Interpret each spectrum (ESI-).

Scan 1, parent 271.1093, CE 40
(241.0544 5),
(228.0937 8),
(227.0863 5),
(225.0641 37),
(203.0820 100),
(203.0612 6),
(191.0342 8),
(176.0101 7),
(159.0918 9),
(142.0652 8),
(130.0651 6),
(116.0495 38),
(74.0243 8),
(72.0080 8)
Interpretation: Ion formula probably C15H15N2O3-. (p = 0.89) The spectrum may be mixed. Elutes at 5.2 min.
Candidates for C15H16N2O3 [M-H]-, with the chance of each: 2-(but-3-enoylamino)-3-(1H-indol-3-yl)propanoic acid, C=CCC(=O)NC(Cc1c[nH]c2ccccc12)C(=O)O 0.34; something else 0.66
Fragment ions: 72.0080 = C2H2NO2-; 74.0243 = C2H4NO2-; 116.0495 = C8H6N-; 130.0651 = C9H8N-; 142.0652 = C10H8N-; 159.0918 = C10H11N2-; 203.0820 = C11H11N2O2-

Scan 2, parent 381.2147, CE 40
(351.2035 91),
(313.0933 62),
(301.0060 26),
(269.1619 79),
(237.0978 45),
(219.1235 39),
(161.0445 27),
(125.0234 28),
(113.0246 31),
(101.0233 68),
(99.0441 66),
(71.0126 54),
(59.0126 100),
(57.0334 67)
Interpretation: No confident match or formula. The spectrum may be mixed. Elutes at 5.2 min.

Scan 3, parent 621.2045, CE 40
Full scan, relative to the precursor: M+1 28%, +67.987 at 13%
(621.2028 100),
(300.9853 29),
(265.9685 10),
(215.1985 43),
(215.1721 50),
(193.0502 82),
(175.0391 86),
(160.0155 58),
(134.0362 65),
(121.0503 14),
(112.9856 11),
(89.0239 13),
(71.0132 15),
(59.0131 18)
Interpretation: No confident match or formula. Elutes at 5.2 min.

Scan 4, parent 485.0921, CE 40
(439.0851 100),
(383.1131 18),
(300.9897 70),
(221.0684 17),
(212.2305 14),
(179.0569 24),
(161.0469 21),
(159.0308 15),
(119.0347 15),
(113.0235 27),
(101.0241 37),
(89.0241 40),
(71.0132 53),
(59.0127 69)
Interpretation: Ion formula probably C18H22NaO14-. Another ion of the same compound would help confirm this. The spectrum may be mixed. Elutes at 5.2 min.

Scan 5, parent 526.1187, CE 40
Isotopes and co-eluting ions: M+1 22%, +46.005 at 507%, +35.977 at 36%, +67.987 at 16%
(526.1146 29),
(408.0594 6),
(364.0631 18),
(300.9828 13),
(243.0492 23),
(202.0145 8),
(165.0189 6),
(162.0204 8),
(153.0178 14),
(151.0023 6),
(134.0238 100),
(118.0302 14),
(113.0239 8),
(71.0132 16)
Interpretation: Likely DIBOA + O-Hex-Hex, O=C1C(OC2OC(CO)C(OC3OC(CO)C(O)C(O)C3O)C(O)C2O)Oc2ccccc2N1O or a close isomer (C20H27NO14, [M+Na-2H]-). Another ion of the same compound would help confirm this. (p = 0.89). Elutes at 5.2 min.
Fragment ions: 71.0132 = C3H3O2-; 113.0239 = C5H5O3-; 134.0238 = C7H4NO2-; 153.0178 = C7H5O4-; 165.0189 = C8H5O4-; 243.0492 = C10H11O7-; 364.0631 = C14H15NNaO9-; 526.1146 = precursor

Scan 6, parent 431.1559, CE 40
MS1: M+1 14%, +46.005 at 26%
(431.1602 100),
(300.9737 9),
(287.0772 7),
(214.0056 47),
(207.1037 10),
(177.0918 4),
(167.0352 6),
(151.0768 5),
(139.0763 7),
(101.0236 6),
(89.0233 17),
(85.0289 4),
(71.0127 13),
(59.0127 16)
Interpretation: No confident match or formula. Elutes at 5.2 min.

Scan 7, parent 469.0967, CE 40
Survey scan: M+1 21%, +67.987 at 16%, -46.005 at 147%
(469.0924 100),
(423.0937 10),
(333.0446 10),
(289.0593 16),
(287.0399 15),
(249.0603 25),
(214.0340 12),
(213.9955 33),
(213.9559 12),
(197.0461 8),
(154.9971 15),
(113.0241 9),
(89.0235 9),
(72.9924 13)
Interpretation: Unknown. Elutes at 5.2 min.

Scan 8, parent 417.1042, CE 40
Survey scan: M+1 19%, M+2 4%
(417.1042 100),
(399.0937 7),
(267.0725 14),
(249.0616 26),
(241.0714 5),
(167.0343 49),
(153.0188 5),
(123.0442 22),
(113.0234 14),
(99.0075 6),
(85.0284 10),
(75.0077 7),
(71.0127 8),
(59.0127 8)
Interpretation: Candidate ion formulas, none certain: C18H17N4O8- 0.11. Elutes at 5.2 min.

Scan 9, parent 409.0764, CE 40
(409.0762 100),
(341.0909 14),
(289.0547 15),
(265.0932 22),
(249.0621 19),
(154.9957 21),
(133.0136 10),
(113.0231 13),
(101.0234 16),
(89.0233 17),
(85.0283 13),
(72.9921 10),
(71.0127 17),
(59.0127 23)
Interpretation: Candidate ion formulas, none certain: C12H18N4O10P- 0.54. Under C12H18N4O10P-: fragment formulas: 113.0231 C5H5O3-, 101.0234 C4H5O3-, 89.0233 C3H5O3-, 85.0283 C4H5O2-, 72.9921 C2HO3-, 71.0127 C3H3O2-, 59.0127 C2H3O2-. The spectrum may be mixed. Elutes at 5.2 min.

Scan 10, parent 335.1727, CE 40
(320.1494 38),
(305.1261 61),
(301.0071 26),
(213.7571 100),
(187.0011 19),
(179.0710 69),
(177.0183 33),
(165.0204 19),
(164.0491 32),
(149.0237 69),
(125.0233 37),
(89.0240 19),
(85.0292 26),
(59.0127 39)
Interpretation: Unknown. The spectrum may be mixed. Elutes at 5.2 min.

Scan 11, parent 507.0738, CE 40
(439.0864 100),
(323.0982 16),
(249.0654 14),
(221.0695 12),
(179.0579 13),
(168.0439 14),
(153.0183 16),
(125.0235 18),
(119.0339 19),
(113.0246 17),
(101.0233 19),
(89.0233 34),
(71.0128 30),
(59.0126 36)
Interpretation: Unknown. The spectrum may be mixed. Elutes at 5.2 min.

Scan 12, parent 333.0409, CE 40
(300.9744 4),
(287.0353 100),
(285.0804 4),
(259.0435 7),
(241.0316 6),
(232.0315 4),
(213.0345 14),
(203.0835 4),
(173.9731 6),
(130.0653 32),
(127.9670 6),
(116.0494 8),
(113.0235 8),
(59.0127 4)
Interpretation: No annotation. The spectrum may be mixed. Elutes at 5.2 min.

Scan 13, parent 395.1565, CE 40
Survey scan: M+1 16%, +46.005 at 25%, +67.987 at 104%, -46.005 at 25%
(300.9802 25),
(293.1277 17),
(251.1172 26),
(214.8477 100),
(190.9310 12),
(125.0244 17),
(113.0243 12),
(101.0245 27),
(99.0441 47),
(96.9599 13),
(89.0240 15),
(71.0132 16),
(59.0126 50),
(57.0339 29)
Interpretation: Ion formula probably C16H27O11-. A better scan would help confirm this. (p = 0.79). Elutes at 5.2 min.
Fragment ions: 57.0339 = C3H5O-; 59.0126 = C2H3O2-; 71.0132 = C3H3O2-; 89.0240 = C3H5O3-; 99.0441 = C5H7O2-; 101.0245 = C4H5O3-; 113.0243 = C5H5O3-; 125.0244 = C6H5O3-

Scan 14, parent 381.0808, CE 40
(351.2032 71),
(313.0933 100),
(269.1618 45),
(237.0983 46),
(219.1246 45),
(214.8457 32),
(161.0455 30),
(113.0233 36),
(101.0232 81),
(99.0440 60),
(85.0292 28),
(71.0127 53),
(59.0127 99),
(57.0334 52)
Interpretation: Ion formula probably C15H18NaO10-. Another ion of the same compound would help confirm this. The spectrum may be mixed. Elutes at 5.2 min.

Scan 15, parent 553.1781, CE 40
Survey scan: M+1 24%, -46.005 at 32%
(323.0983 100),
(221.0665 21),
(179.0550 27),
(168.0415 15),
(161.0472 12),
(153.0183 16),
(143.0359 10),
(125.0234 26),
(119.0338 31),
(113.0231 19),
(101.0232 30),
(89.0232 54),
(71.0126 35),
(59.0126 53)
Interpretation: The ion is C22H33O16-. (p = 0.99). Elutes at 5.2 min.
Fragment ions: 59.0126 = C2H3O2-; 71.0126 = C3H3O2-; 89.0232 = C3H5O3-; 101.0232 = C4H5O3-; 113.0231 = C5H5O3-; 119.0338 = C4H7O4-; 125.0234 = C6H5O3-; 153.0183 = C7H5O4-; 168.0415 = C8H8O4-•; 179.0550 = C6H11O6-

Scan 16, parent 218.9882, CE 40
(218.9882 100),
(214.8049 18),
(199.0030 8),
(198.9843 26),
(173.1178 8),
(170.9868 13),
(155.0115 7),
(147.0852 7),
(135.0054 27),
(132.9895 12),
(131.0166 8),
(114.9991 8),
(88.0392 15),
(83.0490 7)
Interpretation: Ion formula probably C6HF6O2-. Another ion of the same compound would help confirm this. The spectrum may be mixed. Elutes at 5.2 min.

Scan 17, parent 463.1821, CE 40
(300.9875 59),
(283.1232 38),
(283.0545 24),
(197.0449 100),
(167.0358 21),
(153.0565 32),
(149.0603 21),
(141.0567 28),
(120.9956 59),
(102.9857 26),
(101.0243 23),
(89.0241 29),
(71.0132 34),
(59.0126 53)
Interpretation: Ion formula probably C20H31O12-. The spectrum may be mixed. Elutes at 5.2 min.

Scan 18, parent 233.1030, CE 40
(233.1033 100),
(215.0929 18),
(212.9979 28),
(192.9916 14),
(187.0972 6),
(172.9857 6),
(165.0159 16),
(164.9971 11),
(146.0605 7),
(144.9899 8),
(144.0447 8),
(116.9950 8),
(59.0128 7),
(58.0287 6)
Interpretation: Unknown. The spectrum may be mixed. Elutes at 5.2 min.

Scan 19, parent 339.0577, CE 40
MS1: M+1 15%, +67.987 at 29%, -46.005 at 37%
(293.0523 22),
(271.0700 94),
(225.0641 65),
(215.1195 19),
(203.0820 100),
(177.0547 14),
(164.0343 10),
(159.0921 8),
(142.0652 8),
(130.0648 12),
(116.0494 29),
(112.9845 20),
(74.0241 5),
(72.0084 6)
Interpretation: Unassigned. Elutes at 5.2 min.

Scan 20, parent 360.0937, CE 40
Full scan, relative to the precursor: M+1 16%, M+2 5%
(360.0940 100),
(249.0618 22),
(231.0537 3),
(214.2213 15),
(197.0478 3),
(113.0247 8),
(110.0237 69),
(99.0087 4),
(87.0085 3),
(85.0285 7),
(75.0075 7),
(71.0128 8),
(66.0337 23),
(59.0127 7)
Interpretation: No confident match or formula. Elutes at 5.2 min.

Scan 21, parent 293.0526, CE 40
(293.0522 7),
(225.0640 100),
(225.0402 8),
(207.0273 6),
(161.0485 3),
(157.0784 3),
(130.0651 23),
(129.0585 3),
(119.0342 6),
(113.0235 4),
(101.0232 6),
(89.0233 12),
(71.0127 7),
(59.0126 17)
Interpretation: Not annotated. The spectrum may be mixed. Elutes at 5.2 min.

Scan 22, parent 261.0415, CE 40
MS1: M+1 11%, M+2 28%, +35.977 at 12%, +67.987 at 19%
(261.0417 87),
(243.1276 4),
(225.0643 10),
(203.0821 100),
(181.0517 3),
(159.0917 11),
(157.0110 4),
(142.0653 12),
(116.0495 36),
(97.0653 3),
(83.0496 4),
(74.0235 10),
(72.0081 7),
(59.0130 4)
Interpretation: Not annotated. Elutes at 5.2 min.

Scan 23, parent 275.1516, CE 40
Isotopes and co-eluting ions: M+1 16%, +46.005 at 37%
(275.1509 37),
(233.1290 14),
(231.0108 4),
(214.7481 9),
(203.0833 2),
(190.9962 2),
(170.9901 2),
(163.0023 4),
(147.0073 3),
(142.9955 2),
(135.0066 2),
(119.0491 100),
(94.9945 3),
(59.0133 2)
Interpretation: Likely Coumaroyl agmatine, NC(N)=NCCCCNC(=O)C=Cc1ccc(O)cc1 or a close isomer (C14H20N4O2, [M-H]-). (p = 0.81). Elutes at 5.2 min.
Candidates for C14H20N4O2 [M-H]-, with the chance of each: Coumaroyl agmatine, NC(N)=NCCCCNC(=O)C=Cc1ccc(O)cc1 0.35; something else 0.65
Fragment ions: 119.0491 = C8H7O-; 275.1509 = precursor

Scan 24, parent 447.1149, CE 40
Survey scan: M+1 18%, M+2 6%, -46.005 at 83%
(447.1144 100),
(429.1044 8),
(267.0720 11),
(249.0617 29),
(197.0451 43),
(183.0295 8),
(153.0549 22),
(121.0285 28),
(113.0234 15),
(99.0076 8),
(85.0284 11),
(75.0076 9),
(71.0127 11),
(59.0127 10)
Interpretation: Candidate ion formulas, none certain: C19H19N4O9- 0.10. Elutes at 5.2 min.

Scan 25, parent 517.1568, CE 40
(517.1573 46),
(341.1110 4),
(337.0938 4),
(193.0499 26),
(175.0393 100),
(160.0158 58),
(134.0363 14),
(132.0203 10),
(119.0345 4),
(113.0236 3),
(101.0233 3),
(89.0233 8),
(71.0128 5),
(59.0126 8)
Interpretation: [M-H]- of C22H30O14; a weak lead is COc1cc(C=CC(=O)OCC2OC(CO)(OC3OC(CO)C(O)C(O)C3O)C(O)C2O)ccc1O or something close to it. Likely class: Cinnamic acids and derivatives. (p = 0.52). Elutes at 5.2 min.
Candidates for C22H30O14 [M-H]-, with the chance of each: Arillatose B, COc1cc(C=CC(=O)OCC2OC(OC3(CO)OC(CO)C(O)C3O)C(O)C(O)C2O)ccc1O 0.16; COc1cc(C=CC(=O)OCC2OC(CO)(OC3OC(CO)C(O)C(O)C3O)C(O)C2O)ccc1O 0.07; something else 0.77
Fragment ions: 59.0126 = C2H3O2-; 71.0128 = C3H3O2-; 89.0233 = C3H5O3-; 134.0363 = C8H6O2-•; 175.0393 = C10H7O3-; 193.0499 = C10H9O4-; 517.1573 = precursor

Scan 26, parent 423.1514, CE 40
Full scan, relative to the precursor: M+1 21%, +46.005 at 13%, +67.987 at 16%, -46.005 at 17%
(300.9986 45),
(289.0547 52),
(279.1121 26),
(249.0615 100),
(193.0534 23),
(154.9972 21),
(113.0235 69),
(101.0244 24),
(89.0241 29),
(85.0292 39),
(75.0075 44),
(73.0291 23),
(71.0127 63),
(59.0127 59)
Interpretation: No confident match or formula. Elutes at 5.2 min.

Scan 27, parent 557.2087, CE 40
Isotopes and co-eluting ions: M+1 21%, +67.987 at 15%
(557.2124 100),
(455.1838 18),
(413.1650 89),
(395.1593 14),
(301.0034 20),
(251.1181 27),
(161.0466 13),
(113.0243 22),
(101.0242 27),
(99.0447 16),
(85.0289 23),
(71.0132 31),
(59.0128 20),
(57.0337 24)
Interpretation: Not annotated. Elutes at 5.2 min.

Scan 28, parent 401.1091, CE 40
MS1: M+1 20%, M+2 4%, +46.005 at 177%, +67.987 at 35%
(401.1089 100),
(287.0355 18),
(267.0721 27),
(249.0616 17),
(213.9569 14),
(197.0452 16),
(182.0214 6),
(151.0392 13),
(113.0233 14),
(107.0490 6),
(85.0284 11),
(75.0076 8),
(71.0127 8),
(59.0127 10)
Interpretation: No confident match or formula. Elutes at 5.2 min.

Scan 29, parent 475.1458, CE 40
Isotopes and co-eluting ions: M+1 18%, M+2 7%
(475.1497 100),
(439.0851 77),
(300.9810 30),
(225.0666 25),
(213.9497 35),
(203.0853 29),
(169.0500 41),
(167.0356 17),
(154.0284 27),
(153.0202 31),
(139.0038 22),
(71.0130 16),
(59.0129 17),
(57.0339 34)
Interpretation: Unknown. Elutes at 5.2 min.

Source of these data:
Organism or sample type: Triticum aestivum
Instrument: Thermo Q Exactive HF-X Orbitrap
Sample metadata: strain: Zhengmai 7698; method: negative polarity, C18; extract: 80% methanol; material: grain; chromatography: Reversed phase; Thermo Hypersil GOLD C18 (100 x 2.1mm, 1.9um); cultivar: ZM7698
Dataset: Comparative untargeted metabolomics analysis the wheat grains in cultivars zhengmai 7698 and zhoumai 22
